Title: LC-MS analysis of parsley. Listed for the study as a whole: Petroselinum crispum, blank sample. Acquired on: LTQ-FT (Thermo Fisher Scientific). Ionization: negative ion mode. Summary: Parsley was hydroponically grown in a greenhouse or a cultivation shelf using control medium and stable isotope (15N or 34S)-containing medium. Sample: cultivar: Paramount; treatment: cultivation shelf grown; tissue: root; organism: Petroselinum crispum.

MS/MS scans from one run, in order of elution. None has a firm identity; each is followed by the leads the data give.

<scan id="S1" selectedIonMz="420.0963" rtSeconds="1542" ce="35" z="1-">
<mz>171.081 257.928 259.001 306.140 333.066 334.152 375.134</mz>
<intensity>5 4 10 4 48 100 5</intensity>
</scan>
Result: Candidate ion formulas, none certain: C16H24NO8P2- (score 0.21, explains 60%).

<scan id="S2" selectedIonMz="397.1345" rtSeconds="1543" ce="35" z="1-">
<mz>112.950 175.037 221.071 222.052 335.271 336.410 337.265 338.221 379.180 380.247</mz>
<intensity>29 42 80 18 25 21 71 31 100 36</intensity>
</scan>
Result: The ion is C15H25O12-. A better scan would help confirm this. Some main peaks are unassigned, so the spectrum may be mixed.

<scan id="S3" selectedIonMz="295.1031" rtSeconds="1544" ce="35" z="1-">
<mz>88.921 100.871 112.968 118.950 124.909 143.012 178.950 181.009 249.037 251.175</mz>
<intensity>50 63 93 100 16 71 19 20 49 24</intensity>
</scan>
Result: The ion is C11H19O9-. A better scan would help confirm this. Some main peaks are unassigned, so the spectrum may be mixed.

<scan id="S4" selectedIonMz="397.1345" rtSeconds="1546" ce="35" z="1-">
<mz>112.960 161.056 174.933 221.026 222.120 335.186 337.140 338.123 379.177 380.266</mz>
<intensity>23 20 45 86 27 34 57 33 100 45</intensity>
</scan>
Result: The ion is C15H25O12-. A better scan would help confirm this. Some main peaks are unassigned, so the spectrum may be mixed.

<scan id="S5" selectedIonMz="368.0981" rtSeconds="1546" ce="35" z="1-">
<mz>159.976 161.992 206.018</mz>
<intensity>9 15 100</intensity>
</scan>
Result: Candidate ion formulas, none certain: C16H23BrN3O2- (score 0.17, explains 88%).

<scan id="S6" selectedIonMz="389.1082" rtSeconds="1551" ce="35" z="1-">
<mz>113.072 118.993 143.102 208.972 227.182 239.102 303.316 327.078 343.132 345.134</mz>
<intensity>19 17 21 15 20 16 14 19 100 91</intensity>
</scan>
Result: Tentative composition C16H21O11-. A better scan would help confirm this. Some main peaks are unassigned, so the spectrum may be mixed.

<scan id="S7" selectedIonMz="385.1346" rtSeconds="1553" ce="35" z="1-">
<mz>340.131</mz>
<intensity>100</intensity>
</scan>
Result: Tentative composition C14H25O12-. Another ion of the same compound would help confirm this. Some main peaks are unassigned, so the spectrum may be mixed.

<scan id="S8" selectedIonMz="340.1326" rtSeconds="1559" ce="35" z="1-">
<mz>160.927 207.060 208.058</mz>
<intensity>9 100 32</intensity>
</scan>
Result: Tentative composition C13H23O10-. What was isolated is the M+1 isotope of that ion.

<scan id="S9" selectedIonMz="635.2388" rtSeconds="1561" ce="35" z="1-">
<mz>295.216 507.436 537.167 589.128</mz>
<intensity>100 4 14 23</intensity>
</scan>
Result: Candidate ion formulas, none certain: C37H35N2O8- (score 0.10, explains 51%).

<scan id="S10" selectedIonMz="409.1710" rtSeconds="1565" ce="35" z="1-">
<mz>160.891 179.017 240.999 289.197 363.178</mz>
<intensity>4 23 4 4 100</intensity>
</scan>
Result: The ion is C17H29O11-. A better scan would help confirm this. Some main peaks are unassigned, so the spectrum may be mixed.

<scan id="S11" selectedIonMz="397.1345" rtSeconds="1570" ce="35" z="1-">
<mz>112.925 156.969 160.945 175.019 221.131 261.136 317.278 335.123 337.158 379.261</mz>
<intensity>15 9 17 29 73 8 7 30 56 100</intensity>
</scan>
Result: The ion is C15H25O12-. A better scan would help confirm this. Some main peaks are unassigned, so the spectrum may be mixed.

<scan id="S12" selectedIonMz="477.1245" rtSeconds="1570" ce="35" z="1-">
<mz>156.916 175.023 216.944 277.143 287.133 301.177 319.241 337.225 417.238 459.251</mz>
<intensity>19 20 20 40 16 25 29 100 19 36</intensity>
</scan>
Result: Tentative composition C19H25O14-. A better scan would help confirm this. Some main peaks are unassigned, so the spectrum may be mixed.

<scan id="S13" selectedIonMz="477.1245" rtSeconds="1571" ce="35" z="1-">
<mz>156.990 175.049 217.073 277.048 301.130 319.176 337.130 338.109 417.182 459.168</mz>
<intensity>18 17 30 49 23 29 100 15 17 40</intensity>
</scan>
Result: Tentative composition C19H25O14-. A better scan would help confirm this.

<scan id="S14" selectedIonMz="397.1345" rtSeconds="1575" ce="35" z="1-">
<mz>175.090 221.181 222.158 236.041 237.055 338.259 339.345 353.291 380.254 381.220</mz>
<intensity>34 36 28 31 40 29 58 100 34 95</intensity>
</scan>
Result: Tentative composition C15H25O12-. A better scan would help confirm this. Some main peaks are unassigned, so the spectrum may be mixed.

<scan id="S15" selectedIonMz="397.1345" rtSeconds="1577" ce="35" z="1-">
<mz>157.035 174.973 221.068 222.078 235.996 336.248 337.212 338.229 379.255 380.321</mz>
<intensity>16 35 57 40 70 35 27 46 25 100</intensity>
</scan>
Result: Tentative composition C15H25O12-. Some main peaks are unassigned, so the spectrum may be mixed.

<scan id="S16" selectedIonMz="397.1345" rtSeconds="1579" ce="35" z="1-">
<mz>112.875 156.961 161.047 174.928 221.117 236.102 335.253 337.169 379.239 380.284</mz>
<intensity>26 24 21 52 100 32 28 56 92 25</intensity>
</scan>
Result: Tentative composition C15H25O12-. A better scan would help confirm this. Some main peaks are unassigned, so the spectrum may be mixed.

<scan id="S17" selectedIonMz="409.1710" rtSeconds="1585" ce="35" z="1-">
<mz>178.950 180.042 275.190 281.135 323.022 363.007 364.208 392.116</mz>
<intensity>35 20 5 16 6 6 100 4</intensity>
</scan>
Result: The ion is C17H29O11-. A better scan would help confirm this. Some main peaks are unassigned, so the spectrum may be mixed.

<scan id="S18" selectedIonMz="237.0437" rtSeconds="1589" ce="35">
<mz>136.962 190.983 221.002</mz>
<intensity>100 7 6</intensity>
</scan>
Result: Reads as inorganic or metal-containing ion. Estimated probability 0.65.

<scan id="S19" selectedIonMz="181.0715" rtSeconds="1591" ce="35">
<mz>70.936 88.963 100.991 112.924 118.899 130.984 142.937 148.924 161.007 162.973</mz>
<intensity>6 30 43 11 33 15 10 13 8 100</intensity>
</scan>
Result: Tentative composition C6H13O6-. Some main peaks are unassigned, so the spectrum may be mixed. The spectrum may be mixed.

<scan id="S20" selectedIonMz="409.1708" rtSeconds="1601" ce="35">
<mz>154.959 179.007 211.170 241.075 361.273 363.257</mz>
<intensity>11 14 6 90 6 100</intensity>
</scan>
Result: Tentative composition C17H29O11-. A better scan would help confirm this. Some main peaks are unassigned, so the spectrum may be mixed.

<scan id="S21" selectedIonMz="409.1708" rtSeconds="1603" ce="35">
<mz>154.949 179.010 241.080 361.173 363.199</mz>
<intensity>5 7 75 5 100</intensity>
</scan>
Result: Tentative composition C17H29O11-. A better scan would help confirm this. Some main peaks are unassigned, so the spectrum may be mixed.

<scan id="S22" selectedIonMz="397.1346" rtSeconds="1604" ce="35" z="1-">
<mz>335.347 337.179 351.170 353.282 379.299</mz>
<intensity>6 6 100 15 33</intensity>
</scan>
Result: Tentative composition C15H25O12-. A better scan would help confirm this. Some main peaks are unassigned, so the spectrum may be mixed.

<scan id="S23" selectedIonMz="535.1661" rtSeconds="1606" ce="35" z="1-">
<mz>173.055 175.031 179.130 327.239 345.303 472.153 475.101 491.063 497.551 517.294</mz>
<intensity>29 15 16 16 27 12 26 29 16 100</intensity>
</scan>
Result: Tentative composition C22H31O15-. Another ion of the same compound would help confirm this. Some main peaks are unassigned, so the spectrum may be mixed.

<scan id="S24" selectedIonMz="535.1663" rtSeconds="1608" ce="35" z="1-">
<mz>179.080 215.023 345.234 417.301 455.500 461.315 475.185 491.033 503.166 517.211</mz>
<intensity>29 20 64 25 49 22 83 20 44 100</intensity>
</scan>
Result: Tentative composition C22H31O15-. Another ion of the same compound would help confirm this. Some main peaks are unassigned, so the spectrum may be mixed.

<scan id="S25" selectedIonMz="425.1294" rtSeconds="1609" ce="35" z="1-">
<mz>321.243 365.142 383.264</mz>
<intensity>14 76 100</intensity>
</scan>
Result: Tentative composition C14H24F3O11-. Another ion of the same compound would help confirm this. Some main peaks are unassigned, so the spectrum may be mixed.

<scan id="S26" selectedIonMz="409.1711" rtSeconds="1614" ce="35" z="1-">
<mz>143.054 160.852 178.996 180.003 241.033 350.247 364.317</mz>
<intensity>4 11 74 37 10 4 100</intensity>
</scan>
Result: The ion is C17H29O11-. A better scan would help confirm this. Some main peaks are unassigned, so the spectrum may be mixed.

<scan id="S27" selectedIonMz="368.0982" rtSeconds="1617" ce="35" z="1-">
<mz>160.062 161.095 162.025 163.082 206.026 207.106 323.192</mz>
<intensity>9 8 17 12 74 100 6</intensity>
<label>"C6H10NO4-" "" "" "" "" "" ""</label>
</scan>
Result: C16H18NO9-; most likely C16H19NO9 as [M-H]-. No structure assigned. A better scan would help confirm this. Estimated probability 0.90.

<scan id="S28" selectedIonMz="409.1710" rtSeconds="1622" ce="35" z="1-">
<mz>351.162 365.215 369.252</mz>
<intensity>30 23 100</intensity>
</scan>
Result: The ion is C17H29O11-. A better scan would help confirm this. Some main peaks are unassigned, so the spectrum may be mixed.

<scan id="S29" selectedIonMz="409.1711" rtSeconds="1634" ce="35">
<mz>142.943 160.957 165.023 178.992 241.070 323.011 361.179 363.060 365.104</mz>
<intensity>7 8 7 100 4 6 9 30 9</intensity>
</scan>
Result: The ion is C17H29O11-. A better scan would help confirm this. Some main peaks are unassigned, so the spectrum may be mixed.

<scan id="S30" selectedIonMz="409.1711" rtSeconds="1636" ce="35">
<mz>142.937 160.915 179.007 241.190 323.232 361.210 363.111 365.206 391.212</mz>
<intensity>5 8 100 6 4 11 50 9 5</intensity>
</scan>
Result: The ion is C17H29O11-. A better scan would help confirm this. Some main peaks are unassigned, so the spectrum may be mixed.
